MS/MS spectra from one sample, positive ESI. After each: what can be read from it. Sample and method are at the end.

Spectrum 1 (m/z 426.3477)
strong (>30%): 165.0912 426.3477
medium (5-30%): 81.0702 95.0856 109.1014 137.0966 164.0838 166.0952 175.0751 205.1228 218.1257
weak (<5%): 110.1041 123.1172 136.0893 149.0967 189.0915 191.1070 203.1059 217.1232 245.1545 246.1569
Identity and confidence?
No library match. No confident formula. Fragments with one fitting formula: 165.0912 C10H13O2+, 137.0966 C9H13O+, 109.1014 C8H13+, 95.0856 C7H11+, 81.0702 C6H9+. Eluted at 556 s.

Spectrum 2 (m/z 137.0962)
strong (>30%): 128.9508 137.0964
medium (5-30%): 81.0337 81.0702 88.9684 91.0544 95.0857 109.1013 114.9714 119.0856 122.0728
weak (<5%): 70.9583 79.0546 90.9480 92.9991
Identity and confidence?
The ion is C9H13O+. Eluted at 556 s.

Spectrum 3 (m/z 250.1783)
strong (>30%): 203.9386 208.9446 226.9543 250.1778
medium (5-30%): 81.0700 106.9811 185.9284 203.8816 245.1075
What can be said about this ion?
Reads as inorganic or metal-containing ion. (p = 0.80). Eluted at 557 s.

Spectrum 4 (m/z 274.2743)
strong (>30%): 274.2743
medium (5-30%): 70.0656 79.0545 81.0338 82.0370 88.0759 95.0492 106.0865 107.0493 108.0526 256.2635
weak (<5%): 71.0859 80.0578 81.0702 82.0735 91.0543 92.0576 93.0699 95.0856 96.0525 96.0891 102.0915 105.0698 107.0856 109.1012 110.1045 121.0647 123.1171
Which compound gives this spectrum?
The ion is C16H36NO2+. Eluted at 558 s.

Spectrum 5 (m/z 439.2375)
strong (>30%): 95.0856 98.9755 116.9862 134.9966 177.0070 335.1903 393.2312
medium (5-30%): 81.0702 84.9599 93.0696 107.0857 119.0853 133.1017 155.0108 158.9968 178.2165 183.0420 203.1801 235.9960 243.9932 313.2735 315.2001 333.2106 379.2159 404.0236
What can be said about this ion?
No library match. No confident formula. Precursor loses CH2O2 to 393.2312, C2H4O2 to 379.2159. Fragments with one fitting formula: 133.1017 C10H13+, 119.0853 C9H11+, 107.0857 C8H11+, 95.0856 C7H11+, 93.0696 C7H9+, 81.0702 C6H9+. Eluted at 560 s.

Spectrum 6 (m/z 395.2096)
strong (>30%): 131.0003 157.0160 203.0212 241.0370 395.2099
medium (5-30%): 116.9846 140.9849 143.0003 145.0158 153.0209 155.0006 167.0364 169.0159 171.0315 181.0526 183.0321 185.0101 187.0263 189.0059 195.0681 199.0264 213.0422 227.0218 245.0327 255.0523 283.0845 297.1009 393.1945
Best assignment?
Reads as metal adduct ion. (p = 0.73). Eluted at 563 s.

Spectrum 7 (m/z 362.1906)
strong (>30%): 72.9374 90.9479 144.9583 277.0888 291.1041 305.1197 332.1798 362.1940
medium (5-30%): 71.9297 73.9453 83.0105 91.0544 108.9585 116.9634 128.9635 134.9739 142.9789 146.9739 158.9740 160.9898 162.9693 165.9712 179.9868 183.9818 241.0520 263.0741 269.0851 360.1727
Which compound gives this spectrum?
Reads as iron adduct ion (FeC17H37NOCl+). (p = 0.80). Eluted at 563 s.

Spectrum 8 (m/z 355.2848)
strong (>30%): 81.0702 [C6H9+] 83.0858 [C6H11+] 95.0857 [C7H11+] 109.1013 [C8H13+] 121.1013 123.1170 [C9H15+] 245.2266 [C18H29+] 263.2373 [C18H31O+ (C3H8O3 lost)] 337.2739 [C21H37O3+ (H2O lost)]
medium (5-30%): 79.0545 [C6H7+] 91.0544 [C7H7+] 93.0700 [C7H9+] 97.0648 [C6H9O+] 97.1013 [C7H13+] 105.0700 [C8H9+] 107.0857 [C8H11+] 111.1169 [C8H15+] 119.0857 [C9H11+] 133.1014 [C10H13+] 135.1170 [C10H15+] 137.1325 [C10H17+] 147.1170 [C11H15+] 149.1327 [C11H17+] 151.1485 [C11H19+] 161.1327 [C12H17+] 163.1482 [C12H19+] 175.1485 [C13H19+] 355.2860 [precursor]
Best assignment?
Likely formula C21H38O4 ([M+H]+, ion C21H39O4+). (p = 0.96). Eluted at 565 s.

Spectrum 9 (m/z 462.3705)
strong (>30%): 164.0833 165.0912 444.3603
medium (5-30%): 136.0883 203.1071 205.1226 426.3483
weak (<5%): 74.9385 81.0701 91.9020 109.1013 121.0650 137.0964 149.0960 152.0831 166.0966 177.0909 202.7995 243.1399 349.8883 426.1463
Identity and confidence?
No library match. Tentative formulas, best first: C25H53NO4P+ (score 0.50, explains 82%); C27H48N3O3+ (score 0.48, explains 88%). The first would be C25H52NO4P as [M+H]+. Assuming C25H53NO4P+: main product ions: 444.3603 C25H51NO3P+, 137.0964 C9H13O+, 121.0650 C8H9O+. Precursor loses H2O to 444.3603. Eluted at 566 s.

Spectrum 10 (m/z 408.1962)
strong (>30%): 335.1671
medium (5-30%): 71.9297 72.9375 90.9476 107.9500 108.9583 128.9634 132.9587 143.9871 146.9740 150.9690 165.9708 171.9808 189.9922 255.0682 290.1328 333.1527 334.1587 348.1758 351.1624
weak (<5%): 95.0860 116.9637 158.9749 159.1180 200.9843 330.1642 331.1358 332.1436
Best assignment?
Reads as iron adduct ion (FeC18H39NO3Cl+). (p = 0.52). Eluted at 567 s.

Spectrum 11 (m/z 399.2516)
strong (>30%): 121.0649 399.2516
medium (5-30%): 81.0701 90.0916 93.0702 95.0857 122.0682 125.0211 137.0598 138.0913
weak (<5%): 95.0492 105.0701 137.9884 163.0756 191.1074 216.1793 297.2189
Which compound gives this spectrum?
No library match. No confident formula. Fragments with one fitting formula: 138.0913 C8H12NO+, 121.0649 C8H9O+, 105.0701 C8H9+, 95.0857 C7H11+, 95.0492 C6H7O+, 93.0702 C7H9+, 90.0916 C4H12NO+, 81.0701 C6H9+. Eluted at 571 s.

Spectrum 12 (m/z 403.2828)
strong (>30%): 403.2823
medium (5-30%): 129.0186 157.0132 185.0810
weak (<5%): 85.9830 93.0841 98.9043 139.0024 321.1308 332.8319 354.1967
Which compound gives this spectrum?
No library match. No confident formula. Fragments with one fitting formula: 157.0132 C6H5O5+, 129.0186 C5H5O4+. Eluted at 571 s.

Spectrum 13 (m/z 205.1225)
strong (>30%): 113.9638 205.1227 [precursor]
medium (5-30%): 72.9373 111.0441 [C6H7O2+ (C7H10 lost)] 131.9744 135.0806 [C9H11O+ (C4H6O lost)] 149.0965 [C10H13O+ (C3H4O lost)] 154.9904 159.1173 [C12H15+ (CH2O2 lost)] 177.0910 [C11H13O2+ (C2H4 lost)] 177.1276 [C12H17O+ (CO lost)] 187.1119 [C13H15O+ (H2O lost)] 190.0990 [C12H14O2+•]
weak (<5%): 90.9477 95.0497 [C6H7O+] 107.0855 [C8H11+ (C5H6O2 lost)] 119.0857 [C9H11+ (C4H6O2 lost)] 121.1011 131.0851 [C10H11+ (C3H6O2 lost)] 145.1017 [C11H13+ (C2H4O2 lost)] 151.0748 [C9H11O2+ (C4H6 lost)] 161.0966 [C11H13O+ (C2H4O lost)] 163.0757 [C10H11O2+ (C3H6 lost)] 163.1119 [C11H15O+ (C2H2O lost)] 164.0006 172.0882 [C12H12O+•] 175.0759 [C11H11O2+ (C2H6 lost)] 176.0830
Which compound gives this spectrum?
Likely formula C13H16O2 ([M+H]+, ion C13H17O2+). This scan alone may not settle the call. (p = 0.89). Eluted at 578 s.
Structure candidates for C13H16O2 [M+H]+, most likely first: 2,5,7,8-tetramethyl-2H-chromen-6-ol, Cc1c(C)c2c(c(C)c1O)C=CC(C)O2: 0.39 | 2,2,3,5,6-pentamethyl-1-benzofuran-4-one, CC1=C(C)C(=O)C2=C(C)C(C)(C)OC2=C1: 0.03 | other: 0.58

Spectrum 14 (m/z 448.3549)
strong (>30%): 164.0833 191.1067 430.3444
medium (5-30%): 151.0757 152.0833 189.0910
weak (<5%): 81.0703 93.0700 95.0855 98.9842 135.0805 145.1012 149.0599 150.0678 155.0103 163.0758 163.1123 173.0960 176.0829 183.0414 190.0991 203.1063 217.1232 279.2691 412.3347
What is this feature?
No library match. Tentative formulas, best first: C24H51NO4P+ (score 0.35, explains 100%); C26H46N3O3+ (score 0.24, explains 94%). Precursor loses H2O to 430.3444. Fragments with one fitting formula: 151.0757 C9H11O2+. Eluted at 580 s.

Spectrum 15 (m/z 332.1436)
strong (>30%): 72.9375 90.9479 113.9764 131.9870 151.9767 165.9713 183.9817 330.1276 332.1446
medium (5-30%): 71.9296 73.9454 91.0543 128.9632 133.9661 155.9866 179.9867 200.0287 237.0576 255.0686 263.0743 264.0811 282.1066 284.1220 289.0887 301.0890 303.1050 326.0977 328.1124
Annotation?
Reads as iron adduct ion (FeC18H28O2+). (p = 0.85). Eluted at 588 s.

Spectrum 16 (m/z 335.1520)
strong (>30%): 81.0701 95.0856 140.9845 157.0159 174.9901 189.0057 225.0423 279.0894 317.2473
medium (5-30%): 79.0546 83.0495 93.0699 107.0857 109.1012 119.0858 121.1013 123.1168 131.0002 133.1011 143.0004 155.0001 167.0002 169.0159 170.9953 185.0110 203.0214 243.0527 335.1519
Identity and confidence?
Reads as nickel adduct ion (NiC16H27N3O+). This scan alone may not settle the call. (p = 0.55). Eluted at 588 s.

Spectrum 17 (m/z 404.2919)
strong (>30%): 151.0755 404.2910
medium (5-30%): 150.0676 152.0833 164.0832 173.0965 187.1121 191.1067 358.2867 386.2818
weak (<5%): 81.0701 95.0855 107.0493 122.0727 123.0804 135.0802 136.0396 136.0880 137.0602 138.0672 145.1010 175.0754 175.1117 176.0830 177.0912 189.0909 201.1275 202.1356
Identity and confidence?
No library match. Tentative formulas, best first: C23H38N3O3+ (score 0.87, explains 100%). The first would be C23H37N3O3 as [M+H]+. Assuming C23H38N3O3+: peaks explained: 386.2818 C23H36N3O2+, 358.2867 C22H36N3O+, 191.1067 C12H15O2+, 187.1121 C13H15O+, 173.0965 C12H13O+, 151.0755 C9H11O2+, 123.0804 C8H11O+. Precursor loses H2O to 386.2818. Eluted at 590 s.

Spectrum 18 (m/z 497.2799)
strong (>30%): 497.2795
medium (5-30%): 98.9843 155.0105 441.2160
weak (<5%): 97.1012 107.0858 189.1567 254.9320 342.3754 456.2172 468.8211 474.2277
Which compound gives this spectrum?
The ion is C28H43NaO4P+. This ion alone may not settle the call. Eluted at 590 s.

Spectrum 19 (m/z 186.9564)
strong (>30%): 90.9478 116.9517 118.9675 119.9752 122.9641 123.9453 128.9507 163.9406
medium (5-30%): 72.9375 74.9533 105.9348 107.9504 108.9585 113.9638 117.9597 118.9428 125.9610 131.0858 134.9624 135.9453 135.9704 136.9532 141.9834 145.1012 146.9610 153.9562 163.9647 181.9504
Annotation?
Reads as inorganic or metal-containing ion. (p = 0.80). Eluted at 595 s.

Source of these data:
The study covers: Homo sapiens, Solanum lycopersicum
Acquired on: Q Exactive
Study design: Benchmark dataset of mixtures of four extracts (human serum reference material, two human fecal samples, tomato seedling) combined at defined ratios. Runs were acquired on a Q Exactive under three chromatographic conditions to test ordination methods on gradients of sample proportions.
Run details: material: mixture of extracts; method: C18-polar chromatography, positive mode, Q Exactive; group: mixture percent fecal 1_fecal 2_tomato_serum: 50_0_50_0; extract: 70/30 methanol/water, SPE
Title: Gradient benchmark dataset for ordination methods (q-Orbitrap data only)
